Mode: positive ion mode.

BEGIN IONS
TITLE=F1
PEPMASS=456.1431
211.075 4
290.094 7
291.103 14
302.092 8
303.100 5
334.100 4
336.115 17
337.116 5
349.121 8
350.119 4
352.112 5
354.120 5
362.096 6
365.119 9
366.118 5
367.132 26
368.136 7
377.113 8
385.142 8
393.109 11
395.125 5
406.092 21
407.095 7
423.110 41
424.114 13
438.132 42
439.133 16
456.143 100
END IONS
Mass differences fit H2O to 438.132. Ranked ion formulas (unconfirmed): C22H22N3O8+ 0.65. The first would be C22H21N3O8 as [M+H]+. Under C22H22N3O8+: assigned ions: 438.132 C22H20N3O7+, 395.125 C21H19N2O6+, 393.109 C21H17N2O6+, 385.142 C20H21N2O6+, 377.113 C21H17N2O5+, 367.132 C20H19N2O5+, 362.096 C16H16N3O7+, 352.112 C15H18N3O7+, 349.121 C20H17N2O4+, 334.100 C15H16N3O6+, 302.092 C18H12N3O2+, 291.103 C19H15O3+, 290.094 C17H12N3O2+, 211.075 C14H11O2+. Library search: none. RT 3.3 min.

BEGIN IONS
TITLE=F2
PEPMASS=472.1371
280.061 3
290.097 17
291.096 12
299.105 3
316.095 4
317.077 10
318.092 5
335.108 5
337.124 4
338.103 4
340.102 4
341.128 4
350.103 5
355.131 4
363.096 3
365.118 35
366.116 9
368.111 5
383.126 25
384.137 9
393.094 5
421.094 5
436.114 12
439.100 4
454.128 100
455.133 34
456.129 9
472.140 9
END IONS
Mass differences fit H2O to 454.128, 2 H2O to 436.114. Ranked ion formulas (unconfirmed): C22H22N3O9+ 0.41. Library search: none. RT 3.1 min.

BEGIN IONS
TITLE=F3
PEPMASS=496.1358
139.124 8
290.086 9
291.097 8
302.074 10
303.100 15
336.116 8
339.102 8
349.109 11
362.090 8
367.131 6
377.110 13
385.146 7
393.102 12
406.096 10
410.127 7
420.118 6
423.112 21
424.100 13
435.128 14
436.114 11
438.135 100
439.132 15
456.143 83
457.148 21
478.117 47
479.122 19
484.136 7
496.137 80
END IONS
Likely iron adduct ion: FeC17H32N2O11+. (p = 0.59). RT 3.4 min.

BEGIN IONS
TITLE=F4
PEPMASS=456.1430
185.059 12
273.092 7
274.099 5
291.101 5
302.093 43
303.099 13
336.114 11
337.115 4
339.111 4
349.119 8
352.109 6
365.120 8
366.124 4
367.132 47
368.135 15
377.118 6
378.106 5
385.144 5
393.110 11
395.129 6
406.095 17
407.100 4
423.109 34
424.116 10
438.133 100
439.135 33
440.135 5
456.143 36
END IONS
Mass differences fit H2O to 438.133. Ranked ion formulas (unconfirmed): C22H22N3O8+ 0.61; C23H26N3O3S2+ 0.34. The first would be C22H21N3O8 as [M+H]+. Under C22H22N3O8+: fragments: 438.133 C22H20N3O7+, 424.116 C21H18N3O7+, 393.110 C21H17N2O6+, 385.144 C20H21N2O6+, 378.106 C20H16N3O5+, 367.132 C20H19N2O5+, 349.119 C20H17N2O4+, 302.093 C18H12N3O2+, 291.101 C19H15O3+, 274.099 C17H12N3O+, 273.092 C19H13O2+, 185.059 C12H9O2+. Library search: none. RT 3.6 min.

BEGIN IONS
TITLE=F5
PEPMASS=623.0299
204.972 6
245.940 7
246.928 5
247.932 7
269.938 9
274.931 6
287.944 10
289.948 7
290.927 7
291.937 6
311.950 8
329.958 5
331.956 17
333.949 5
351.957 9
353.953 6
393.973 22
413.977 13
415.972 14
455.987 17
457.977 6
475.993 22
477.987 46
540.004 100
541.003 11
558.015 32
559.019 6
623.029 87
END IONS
Ranked ion formulas (unconfirmed): C27H15N2O14S+ 0.09. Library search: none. RT 3.9 min.

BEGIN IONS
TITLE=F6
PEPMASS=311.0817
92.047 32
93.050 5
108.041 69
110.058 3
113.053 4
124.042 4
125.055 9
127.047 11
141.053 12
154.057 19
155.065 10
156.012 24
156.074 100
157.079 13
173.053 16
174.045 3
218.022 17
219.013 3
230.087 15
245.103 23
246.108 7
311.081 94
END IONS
Likely Sulfadimethoxine, COc1cc(NS(=O)(=O)c2ccc(N)cc2)nc(OC)n1 (C12H14N4O4S, [M+H]+). Class: Benzene and substituted derivatives. (p = 0.76). RT 2.2 min.
Chance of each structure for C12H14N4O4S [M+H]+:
- 0.76 Sulfadimethoxine, COc1cc(NS(=O)(=O)c2ccc(N)cc2)nc(OC)n1
- 0.09 sulphamoprine, COc1cc(OC)nc(NS(=O)(=O)c2ccc(N)cc2)n1
- 0.05 Sulfadoxine, COc1ncnc(NS(=O)(=O)c2ccc(N)cc2)c1OC
- 0.10 something else
Peaks:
- 124.042 C3H10NO2S+
- 125.055 C2H9N2O4+
- 155.065 C7H11N2S+
- 156.012 C6H6NO2S+ from *S(=O)(=O)c1ccc(N)cc1
- 245.103 C12H13N4O2+ (H2O2S lost)
- 311.081 precursor

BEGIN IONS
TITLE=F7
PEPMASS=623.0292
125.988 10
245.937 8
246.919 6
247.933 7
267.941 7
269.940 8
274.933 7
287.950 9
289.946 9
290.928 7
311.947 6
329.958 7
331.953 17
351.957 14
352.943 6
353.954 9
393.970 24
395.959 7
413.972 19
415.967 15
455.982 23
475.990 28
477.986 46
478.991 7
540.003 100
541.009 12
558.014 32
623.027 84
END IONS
Ranked ion formulas (unconfirmed): C27H15N2O14S+ 0.10. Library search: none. RT 1.6 min.

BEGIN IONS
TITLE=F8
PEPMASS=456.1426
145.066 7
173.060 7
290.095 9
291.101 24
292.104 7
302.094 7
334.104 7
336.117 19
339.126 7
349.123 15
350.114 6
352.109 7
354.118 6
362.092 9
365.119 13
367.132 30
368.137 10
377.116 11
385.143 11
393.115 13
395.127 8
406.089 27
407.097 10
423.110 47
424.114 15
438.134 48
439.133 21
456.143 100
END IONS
Ranked ion formulas (unconfirmed): C22H22N3O8+ 0.61; C23H26N3O3S2+ 0.36. The first would be C22H21N3O8 as [M+H]+. Under C22H22N3O8+: peaks explained: 438.134 C22H20N3O7+, 395.127 C21H19N2O6+, 385.143 C20H21N2O6+, 377.116 C21H17N2O5+, 367.132 C20H19N2O5+, 350.114 C19H16N3O4+, 339.126 C20H19O5+, 336.117 C15H18N3O6+, 302.094 C18H12N3O2+, 290.095 C17H12N3O2+, 173.060 C11H9O2+, 145.066 C10H9O+. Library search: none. RT 3.2 min.

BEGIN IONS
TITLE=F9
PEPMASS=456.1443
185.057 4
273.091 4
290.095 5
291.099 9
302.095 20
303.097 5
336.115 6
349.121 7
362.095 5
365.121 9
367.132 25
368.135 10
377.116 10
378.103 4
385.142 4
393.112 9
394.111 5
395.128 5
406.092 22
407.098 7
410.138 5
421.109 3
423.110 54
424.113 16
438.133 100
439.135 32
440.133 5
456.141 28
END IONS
Mass differences fit H2O to 438.133. Ranked ion formulas (unconfirmed): C22H22N3O8+ 0.31. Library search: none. RT 3.4 min.

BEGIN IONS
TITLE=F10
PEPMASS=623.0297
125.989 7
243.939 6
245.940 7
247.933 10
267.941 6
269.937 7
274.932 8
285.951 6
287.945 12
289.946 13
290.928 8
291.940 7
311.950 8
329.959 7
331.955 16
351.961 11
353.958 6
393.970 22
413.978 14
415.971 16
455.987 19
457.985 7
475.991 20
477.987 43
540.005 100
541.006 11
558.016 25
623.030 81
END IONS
Ranked ion formulas (unconfirmed): C27H15N2O14S+ 0.09. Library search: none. RT 3.3 min.

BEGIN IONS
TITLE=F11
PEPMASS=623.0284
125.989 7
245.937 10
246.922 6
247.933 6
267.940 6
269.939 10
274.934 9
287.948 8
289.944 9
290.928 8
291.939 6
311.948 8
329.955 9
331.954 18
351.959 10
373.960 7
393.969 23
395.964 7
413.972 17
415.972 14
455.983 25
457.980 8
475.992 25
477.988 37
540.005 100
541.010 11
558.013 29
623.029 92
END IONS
Ranked ion formulas (unconfirmed): C27H15N2O14S+ 0.17. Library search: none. RT 1.2 min.

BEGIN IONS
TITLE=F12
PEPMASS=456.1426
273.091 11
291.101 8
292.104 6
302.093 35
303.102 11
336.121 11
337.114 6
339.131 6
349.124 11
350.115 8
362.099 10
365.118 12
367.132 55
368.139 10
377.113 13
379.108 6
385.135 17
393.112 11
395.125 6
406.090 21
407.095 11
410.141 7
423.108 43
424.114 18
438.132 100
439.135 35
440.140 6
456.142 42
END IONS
Mass differences fit H2O to 438.132, CH4O to 424.114. Ranked ion formulas (unconfirmed): C22H22N3O8+ 0.53. The first would be C22H21N3O8 as [M+H]+. Under C22H22N3O8+: fragment formulas: 438.132 C22H20N3O7+, 424.114 C21H18N3O7+, 395.125 C21H19N2O6+, 393.112 C21H17N2O6+, 385.135 C20H21N2O6+, 377.113 C21H17N2O5+, 367.132 C20H19N2O5+, 350.115 C19H16N3O4+, 303.102 C20H15O3+, 302.093 C18H12N3O2+, 273.091 C19H13O2+. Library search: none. RT 3.0 min.

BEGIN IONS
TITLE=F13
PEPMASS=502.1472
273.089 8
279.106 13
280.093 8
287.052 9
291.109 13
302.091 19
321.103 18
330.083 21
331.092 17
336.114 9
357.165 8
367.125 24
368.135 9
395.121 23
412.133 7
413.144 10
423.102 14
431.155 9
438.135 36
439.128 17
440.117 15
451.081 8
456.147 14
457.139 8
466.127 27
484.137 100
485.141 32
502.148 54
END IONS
Mass differences fit H2O to 484.137, 2 H2O to 466.127. Ranked ion formulas (unconfirmed): C26H25NNaO8+ 0.52; C21H29NO11P+ 0.20. The first would be C26H25NO8 as [M+Na]+. Under C26H25NNaO8+: assigned ions: 484.137 C26H23NNaO7+, 456.147 C25H23NNaO6+, 438.135 C25H21NNaO5+, 423.102 C21H20NaO8+, 395.121 C24H20NaO4+, 331.092 C19H16NaO4+, 291.109 C12H19O8+. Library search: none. RT 3.2 min.

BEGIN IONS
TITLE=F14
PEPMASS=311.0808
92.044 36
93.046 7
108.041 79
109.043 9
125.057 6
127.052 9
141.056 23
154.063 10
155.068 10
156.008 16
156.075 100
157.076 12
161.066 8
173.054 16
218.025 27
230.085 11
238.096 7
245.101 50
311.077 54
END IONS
Likely Sulfadimethoxine, COc1cc(NS(=O)(=O)c2ccc(N)cc2)nc(OC)n1 (C12H14N4O4S, [M+H]+). (p = 0.75). RT 1.7 min.
Chance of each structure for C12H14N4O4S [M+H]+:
- 0.75 Sulfadimethoxine, COc1cc(NS(=O)(=O)c2ccc(N)cc2)nc(OC)n1
- 0.09 sulphamoprine, COc1cc(OC)nc(NS(=O)(=O)c2ccc(N)cc2)n1
- 0.05 Sulfadoxine, COc1ncnc(NS(=O)(=O)c2ccc(N)cc2)c1OC
- 0.11 something else
Peaks:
- 125.057 C2H9N2O4+
- 127.052 C5H7N2O2+
- 141.056 C7H9O3+
- 156.075 C6H10N3O2+ from *Nc1cc(OC)nc(OC)n1
- 161.066 C4H9N4O3+
- 173.054 C6H9N2O4+
- 245.101 C12H13N4O2+ (H2O2S lost)
- 311.077 precursor

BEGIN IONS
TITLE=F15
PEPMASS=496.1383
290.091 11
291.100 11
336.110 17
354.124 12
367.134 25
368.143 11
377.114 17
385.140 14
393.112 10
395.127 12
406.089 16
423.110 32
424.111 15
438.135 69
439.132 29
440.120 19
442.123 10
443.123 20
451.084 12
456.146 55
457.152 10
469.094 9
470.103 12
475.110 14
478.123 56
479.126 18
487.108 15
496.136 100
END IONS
Likely iron adduct ion: FeC17H32N2O11+. (p = 0.59). RT 3.2 min.

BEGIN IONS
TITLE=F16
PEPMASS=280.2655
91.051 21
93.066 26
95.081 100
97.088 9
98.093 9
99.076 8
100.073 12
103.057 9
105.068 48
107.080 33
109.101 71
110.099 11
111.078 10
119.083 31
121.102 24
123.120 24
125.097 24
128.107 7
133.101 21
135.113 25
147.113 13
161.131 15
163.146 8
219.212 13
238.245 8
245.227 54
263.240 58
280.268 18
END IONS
The ion is C18H34NO+. (p = 0.99). RT 5.0 min.
Peaks:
- 105.068 C8H9+
- 109.101 C8H13+
- 121.102 C9H13+
- 125.097 C8H13O+
- 128.107 C7H14NO+
- 133.101 C10H13+
- 163.146 C12H19+
- 219.212 C16H27+ (C2H7NO lost)
- 245.227 C18H29+ (H2O + NH3 lost)
- 263.240 C18H31O+ (NH3 lost)

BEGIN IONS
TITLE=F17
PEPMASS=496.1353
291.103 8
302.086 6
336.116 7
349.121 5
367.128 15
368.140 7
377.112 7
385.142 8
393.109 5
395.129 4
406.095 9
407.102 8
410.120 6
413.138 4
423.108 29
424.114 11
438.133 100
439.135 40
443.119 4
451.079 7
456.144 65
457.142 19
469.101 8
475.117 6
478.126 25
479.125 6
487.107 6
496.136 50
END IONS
Likely iron adduct ion: FeC17H32N2O11+. (p = 0.59). RT 3.4 min.

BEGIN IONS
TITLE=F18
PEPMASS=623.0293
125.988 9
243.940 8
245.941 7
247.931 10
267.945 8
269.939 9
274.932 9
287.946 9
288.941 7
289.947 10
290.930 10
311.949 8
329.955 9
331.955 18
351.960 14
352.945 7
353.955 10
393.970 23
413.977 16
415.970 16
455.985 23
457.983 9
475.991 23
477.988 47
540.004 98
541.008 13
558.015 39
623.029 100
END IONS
Ranked ion formulas (unconfirmed): C27H15N2O14S+ 0.15. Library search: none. RT 4.5 min.

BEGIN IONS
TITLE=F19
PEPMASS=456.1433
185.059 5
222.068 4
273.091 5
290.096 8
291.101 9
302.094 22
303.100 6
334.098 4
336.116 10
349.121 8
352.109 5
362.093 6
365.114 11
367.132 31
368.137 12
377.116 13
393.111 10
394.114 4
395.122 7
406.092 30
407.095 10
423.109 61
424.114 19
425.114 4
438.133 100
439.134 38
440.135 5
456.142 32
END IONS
Mass differences fit H2O to 438.133. Ranked ion formulas (unconfirmed): C22H22N3O8+ 0.70. The first would be C22H21N3O8 as [M+H]+. Under C22H22N3O8+: peaks explained: 438.133 C22H20N3O7+, 395.122 C21H19N2O6+, 393.111 C21H17N2O6+, 377.116 C21H17N2O5+, 367.132 C20H19N2O5+, 365.114 C20H17N2O5+, 349.121 C20H17N2O4+, 336.116 C15H18N3O6+, 302.094 C18H12N3O2+, 291.101 C19H15O3+, 290.096 C10H16N3O7+, 273.091 C19H13O2+, 185.059 C12H9O2+. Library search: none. RT 3.4 min.

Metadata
Acquired on: microTOF LC
Preparation in this study: Culture extracts diluted 1:10 and analysed by microTOF LC-MS; media controls diluted 1:10 or 1:100.
Run type: standard
Material: lugdunomycin
Title: Streptomyces species QL37 standards
Keywords: standards, pure compounds
MassIVE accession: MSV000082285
